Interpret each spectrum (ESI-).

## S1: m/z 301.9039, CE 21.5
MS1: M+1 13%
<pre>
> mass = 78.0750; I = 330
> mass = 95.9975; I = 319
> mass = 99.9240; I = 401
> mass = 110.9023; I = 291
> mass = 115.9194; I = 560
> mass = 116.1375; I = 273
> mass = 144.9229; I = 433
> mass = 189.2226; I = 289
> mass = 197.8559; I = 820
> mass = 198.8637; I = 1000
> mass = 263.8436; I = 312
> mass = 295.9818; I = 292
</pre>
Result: Likely inorganic or metal-containing ion. (p = 0.65). Eluted at 388 s.

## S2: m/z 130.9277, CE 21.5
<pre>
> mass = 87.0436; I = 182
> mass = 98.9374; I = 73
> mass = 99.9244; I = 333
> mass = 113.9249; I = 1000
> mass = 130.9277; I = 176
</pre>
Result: Likely inorganic or metal-containing ion. (p = 0.80). Eluted at 389 s.

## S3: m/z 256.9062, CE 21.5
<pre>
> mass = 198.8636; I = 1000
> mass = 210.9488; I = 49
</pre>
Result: Likely inorganic or metal-containing ion. This scan alone may not settle the call. (p = 0.78). Eluted at 389 s.

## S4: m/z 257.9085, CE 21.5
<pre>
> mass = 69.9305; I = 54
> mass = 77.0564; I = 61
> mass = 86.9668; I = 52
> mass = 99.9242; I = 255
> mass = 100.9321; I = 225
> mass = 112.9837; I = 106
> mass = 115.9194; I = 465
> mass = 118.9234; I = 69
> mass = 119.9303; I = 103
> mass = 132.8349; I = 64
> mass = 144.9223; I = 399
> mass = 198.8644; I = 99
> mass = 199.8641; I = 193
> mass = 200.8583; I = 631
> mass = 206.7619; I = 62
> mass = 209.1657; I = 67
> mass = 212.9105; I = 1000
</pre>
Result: Likely inorganic or metal-containing ion. (p = 0.80). Eluted at 390 s.

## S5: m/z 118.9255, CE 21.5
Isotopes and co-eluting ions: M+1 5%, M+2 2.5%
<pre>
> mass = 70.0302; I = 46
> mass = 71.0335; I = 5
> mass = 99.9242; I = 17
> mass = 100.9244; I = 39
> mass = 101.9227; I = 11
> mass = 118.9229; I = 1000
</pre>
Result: Likely inorganic or metal-containing ion. (p = 0.80). Eluted at 391 s.

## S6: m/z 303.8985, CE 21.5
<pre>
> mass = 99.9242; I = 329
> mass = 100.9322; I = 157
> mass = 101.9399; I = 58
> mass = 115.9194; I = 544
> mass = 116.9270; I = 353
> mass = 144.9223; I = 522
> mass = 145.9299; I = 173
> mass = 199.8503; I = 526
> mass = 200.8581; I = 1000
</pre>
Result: Likely inorganic or metal-containing ion. (p = 0.80). Eluted at 391 s.

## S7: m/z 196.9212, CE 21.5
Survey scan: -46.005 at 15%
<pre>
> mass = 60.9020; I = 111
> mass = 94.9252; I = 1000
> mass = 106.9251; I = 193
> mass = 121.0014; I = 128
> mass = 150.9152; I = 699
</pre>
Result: Likely inorganic or metal-containing ion. This scan alone may not settle the call. (p = 0.78). Eluted at 392 s.

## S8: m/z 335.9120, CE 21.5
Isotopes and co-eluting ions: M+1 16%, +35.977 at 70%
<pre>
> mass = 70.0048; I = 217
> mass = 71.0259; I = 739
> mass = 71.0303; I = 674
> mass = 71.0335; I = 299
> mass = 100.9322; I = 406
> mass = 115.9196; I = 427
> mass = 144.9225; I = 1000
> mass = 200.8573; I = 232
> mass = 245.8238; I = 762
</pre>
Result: Likely inorganic or metal-containing ion. (p = 0.80). Eluted at 393 s.

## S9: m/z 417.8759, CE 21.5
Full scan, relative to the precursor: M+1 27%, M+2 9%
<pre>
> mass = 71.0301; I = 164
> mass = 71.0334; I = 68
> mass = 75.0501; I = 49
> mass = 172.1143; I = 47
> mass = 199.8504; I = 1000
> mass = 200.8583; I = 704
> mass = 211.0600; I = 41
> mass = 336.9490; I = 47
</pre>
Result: Likely inorganic or metal-containing ion. This scan alone may not settle the call. (p = 0.78). Eluted at 394 s.

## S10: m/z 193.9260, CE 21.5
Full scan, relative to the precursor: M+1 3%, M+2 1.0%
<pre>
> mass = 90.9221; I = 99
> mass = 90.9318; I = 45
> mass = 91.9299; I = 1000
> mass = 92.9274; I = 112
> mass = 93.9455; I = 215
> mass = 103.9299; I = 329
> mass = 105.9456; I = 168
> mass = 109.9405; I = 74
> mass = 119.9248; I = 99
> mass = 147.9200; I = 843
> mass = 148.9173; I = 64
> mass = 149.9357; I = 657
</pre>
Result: Likely inorganic or metal-containing ion. (p = 0.80). Eluted at 395 s.

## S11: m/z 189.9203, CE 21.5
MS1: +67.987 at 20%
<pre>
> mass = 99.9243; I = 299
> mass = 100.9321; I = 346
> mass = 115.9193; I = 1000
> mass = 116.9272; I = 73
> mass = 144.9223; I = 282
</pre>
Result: Likely inorganic or metal-containing ion. (p = 0.80). Eluted at 395 s.

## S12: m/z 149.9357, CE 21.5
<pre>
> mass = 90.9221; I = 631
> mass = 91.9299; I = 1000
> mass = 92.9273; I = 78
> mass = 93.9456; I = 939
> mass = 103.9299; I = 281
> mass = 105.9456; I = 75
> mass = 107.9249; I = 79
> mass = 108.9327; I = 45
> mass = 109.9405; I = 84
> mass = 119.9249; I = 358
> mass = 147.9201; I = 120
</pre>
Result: Likely inorganic or metal-containing ion. (p = 0.80). Eluted at 396 s.

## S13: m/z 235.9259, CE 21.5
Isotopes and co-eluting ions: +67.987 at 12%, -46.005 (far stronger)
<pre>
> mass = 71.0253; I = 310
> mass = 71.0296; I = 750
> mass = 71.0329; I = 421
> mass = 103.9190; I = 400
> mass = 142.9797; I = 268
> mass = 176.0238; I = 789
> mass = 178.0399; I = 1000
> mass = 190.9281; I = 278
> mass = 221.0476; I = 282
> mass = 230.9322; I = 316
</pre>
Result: Likely inorganic or metal-containing ion. This scan alone may not settle the call. (p = 0.78). Eluted at 396 s.

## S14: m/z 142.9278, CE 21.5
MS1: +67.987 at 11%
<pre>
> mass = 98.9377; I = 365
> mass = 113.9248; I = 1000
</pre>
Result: Likely inorganic or metal-containing ion. This scan alone may not settle the call. (p = 0.78). Eluted at 396 s.

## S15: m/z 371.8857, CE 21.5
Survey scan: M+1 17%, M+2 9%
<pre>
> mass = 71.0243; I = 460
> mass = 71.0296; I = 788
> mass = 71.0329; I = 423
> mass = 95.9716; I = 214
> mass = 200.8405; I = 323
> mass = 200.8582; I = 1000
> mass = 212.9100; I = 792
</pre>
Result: Likely inorganic or metal-containing ion. (p = 0.80). Eluted at 397 s.

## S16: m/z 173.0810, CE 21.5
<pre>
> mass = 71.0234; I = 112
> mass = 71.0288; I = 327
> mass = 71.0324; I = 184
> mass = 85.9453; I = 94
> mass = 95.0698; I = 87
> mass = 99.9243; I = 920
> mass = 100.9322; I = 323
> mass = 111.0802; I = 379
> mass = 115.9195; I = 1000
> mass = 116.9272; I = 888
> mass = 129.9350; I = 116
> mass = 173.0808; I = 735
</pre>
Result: Likely inorganic or metal-containing ion. (p = 0.80). Eluted at 397 s.

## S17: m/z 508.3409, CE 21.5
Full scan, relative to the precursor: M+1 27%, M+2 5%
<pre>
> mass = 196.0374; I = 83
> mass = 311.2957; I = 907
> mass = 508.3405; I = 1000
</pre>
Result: Tentatively the lipid LPE 20:0 (C25H52NO7P, [M-H]-). (p = 0.53). Eluted at 398 s.
Peak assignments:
196.0374: C5H11NO5P-
311.2957: C20H39O2- (C5H12NO5P lost)
508.3405: C25H51NO7P- (precursor)

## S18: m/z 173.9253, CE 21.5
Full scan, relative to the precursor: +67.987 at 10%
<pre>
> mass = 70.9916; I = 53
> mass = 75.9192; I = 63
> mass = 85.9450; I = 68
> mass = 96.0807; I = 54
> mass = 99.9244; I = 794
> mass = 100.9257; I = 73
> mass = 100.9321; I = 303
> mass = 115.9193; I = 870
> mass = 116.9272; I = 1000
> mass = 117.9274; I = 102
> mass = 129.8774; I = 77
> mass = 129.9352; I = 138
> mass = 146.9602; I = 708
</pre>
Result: Likely inorganic or metal-containing ion. (p = 0.80). Eluted at 399 s.

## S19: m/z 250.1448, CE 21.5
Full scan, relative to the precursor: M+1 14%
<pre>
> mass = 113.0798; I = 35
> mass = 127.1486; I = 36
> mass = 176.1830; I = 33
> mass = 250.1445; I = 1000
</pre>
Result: Likely inorganic or metal-containing ion. This scan alone may not settle the call. (p = 0.78). Eluted at 401 s.

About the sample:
Organism or sample type: Solanum lycopersicum
Instrument: Thermo Q Exactive Plus Orbitrap
Material: roots
Method: C30 reversed phase, negative mode
Extract: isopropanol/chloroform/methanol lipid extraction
Strain: Moneymaker
Treatment: control (no waterlogging)
Dataset: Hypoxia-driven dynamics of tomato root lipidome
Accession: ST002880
